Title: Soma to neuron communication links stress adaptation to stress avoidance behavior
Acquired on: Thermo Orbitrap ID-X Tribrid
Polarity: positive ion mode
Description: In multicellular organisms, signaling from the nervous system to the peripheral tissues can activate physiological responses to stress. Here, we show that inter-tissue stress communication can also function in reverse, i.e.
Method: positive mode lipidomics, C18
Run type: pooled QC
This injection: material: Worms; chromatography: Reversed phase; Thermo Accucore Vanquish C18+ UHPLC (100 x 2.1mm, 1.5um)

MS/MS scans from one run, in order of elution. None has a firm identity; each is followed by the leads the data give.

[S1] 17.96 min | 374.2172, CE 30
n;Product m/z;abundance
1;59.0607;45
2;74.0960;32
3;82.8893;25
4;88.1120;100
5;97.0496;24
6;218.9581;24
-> Low-mass fragments fit 88.1120 C5H14N+, 74.0960 C4H12N+, 59.0607 C2H7N2+. No confident formula. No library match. The spectrum may be mixed.

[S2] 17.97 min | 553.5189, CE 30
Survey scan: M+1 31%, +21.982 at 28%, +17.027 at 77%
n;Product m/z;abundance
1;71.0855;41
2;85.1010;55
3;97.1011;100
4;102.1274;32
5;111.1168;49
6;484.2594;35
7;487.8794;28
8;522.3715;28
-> Best ion formula, uncertain: C35H69O4+. (p = 0.79).
Annotated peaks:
- m/z 111.1168 C8H15+
- m/z 97.1011 C7H13+
- m/z 85.1010 C6H13+
- m/z 71.0855 C5H11+

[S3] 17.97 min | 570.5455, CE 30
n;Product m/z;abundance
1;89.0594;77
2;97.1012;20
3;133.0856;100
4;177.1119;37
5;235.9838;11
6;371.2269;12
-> The ion is C35H72NO4+. A better scan would help confirm this. (p = 0.94) The spectrum may be mixed.
Annotated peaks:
- m/z 97.1012 C7H13+

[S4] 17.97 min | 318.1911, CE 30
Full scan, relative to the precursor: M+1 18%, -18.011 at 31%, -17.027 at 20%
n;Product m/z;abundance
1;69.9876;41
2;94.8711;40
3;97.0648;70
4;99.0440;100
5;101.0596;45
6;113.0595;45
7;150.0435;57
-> Likely formula C15H24O6 ([M+NH4]+, ion C15H28NO6+). A better scan would help confirm this. (p = 0.87).
Annotated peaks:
- m/z 113.0595 C6H9O2+
- m/z 101.0596 C5H9O2+
- m/z 99.0440 C5H7O2+
- m/z 97.0648 C6H9O+

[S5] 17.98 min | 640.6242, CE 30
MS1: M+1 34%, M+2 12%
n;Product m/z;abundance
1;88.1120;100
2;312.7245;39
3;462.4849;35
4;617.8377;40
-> Best ion formula, uncertain: C40H82NO4+. A better scan would help confirm this.

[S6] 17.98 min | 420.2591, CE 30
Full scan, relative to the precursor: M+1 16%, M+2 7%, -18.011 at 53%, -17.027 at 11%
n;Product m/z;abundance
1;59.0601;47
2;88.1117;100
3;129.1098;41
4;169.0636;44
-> Best ion formula, uncertain: C20H38NO8+. A better scan would help confirm this. (p = 0.88).
Annotated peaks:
- m/z 169.0636 C12H9O+
- m/z 88.1117 C5H14N+

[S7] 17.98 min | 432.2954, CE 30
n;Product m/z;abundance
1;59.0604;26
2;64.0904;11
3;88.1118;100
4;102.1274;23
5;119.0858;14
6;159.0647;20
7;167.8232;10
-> Best ion formula, uncertain: C22H42NO7+. (p = 0.72) The spectrum may be mixed.
Structure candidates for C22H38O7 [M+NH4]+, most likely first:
- 14% Ascorbyl palmitate, CCCCCCCCCCCCCCCC(=O)OCC(O)C1OC(=O)C(O)=C1O
- 86% something else
Annotated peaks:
- m/z 159.0647 C7H11O4+
- m/z 119.0858 C9H11+
- m/z 102.1274 C6H16N+
- m/z 88.1118 C5H14N+

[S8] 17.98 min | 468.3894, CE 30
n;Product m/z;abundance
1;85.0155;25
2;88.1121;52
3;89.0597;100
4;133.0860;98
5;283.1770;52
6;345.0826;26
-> Best ion formula, uncertain: C24H54NO7+. (p = 0.77) The spectrum may be mixed.

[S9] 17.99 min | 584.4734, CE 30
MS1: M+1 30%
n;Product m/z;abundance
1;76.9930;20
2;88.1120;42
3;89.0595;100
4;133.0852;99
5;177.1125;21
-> Best ion formula, uncertain: C30H66NO9+. (p = 0.72).
Annotated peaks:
- m/z 177.1125 C8H17O4+
- m/z 133.0852 C6H13O3+
- m/z 89.0595 C4H9O2+

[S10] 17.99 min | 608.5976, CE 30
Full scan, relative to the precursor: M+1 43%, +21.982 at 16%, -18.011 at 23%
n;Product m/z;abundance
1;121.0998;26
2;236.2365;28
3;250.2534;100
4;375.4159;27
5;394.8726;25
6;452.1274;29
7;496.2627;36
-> The ion is C39H78NO3+.

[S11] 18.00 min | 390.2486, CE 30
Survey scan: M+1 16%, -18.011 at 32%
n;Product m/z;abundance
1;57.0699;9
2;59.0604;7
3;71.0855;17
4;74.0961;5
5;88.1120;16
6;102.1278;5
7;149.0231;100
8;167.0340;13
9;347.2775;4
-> Low-mass fragments fit 102.1278 C6H16N+, 88.1120 C5H14N+, 74.0961 C4H12N+, 71.0855 C5H11+, 59.0604 C2H7N2+, 57.0699 C4H9+. No confident formula. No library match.

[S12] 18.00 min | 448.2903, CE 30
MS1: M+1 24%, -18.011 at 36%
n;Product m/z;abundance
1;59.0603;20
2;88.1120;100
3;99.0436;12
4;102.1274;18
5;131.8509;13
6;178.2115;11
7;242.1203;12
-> Low-mass fragments fit 102.1274 C6H16N+, 99.0436 C5H7O2+, 88.1120 C5H14N+, 59.0603 C2H7N2+. No confident formula. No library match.

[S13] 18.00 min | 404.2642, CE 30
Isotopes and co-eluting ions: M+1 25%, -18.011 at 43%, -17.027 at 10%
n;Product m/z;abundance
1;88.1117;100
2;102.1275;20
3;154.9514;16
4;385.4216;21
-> Best ion formula, uncertain: C20H38NO7+. A better scan would help confirm this. (p = 0.83).
Annotated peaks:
- m/z 102.1275 C6H16N+
- m/z 88.1117 C5H14N+

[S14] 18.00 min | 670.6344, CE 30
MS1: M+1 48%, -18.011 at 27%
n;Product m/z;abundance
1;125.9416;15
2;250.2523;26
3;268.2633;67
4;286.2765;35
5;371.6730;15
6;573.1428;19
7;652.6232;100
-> Probably Cer 41:0;O4, C41H83NO5, as [M+H]+. (p = 0.89).
Annotated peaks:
- m/z 652.6232 C41H82NO4+ loss of H2O
- m/z 268.2633 C17H34NO+
- m/z 250.2523 C17H32N+

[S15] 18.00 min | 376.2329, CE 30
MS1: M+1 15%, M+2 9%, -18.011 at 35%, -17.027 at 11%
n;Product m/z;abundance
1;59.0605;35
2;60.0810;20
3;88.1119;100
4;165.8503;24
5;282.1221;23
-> Best ion formula, uncertain: C18H34NO7+. This ion alone may not settle the call. (p = 0.55).
Annotated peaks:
- m/z 88.1119 C5H14N+
- m/z 60.0810 C3H10N+

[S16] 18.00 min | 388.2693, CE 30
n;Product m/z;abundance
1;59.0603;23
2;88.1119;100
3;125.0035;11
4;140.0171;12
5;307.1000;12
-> Best ion formula, uncertain: C20H38NO6+. A better scan would help confirm this. (p = 0.88) The spectrum may be mixed.
Annotated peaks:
- m/z 88.1119 C5H14N+

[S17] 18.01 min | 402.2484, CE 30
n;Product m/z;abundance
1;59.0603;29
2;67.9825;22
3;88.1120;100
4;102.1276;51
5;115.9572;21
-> Low-mass fragments fit 102.1276 C6H16N+, 88.1120 C5H14N+, 59.0603 C2H7N2+. No confident formula. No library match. The spectrum may be mixed.

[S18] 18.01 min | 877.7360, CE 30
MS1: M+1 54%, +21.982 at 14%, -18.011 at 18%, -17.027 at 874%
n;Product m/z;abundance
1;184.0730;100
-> Best ion formula, uncertain: C49H102N2O8P+. (p = 0.65).
Annotated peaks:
- m/z 184.0730 C5H15NO4P+

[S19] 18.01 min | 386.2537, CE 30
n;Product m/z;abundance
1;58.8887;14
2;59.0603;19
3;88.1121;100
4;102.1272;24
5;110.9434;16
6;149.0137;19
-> Best ion formula, uncertain: C20H36NO6+. A better scan would help confirm this. (p = 0.88) The spectrum may be mixed.
Annotated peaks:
- m/z 102.1272 C6H16N+
- m/z 88.1121 C5H14N+
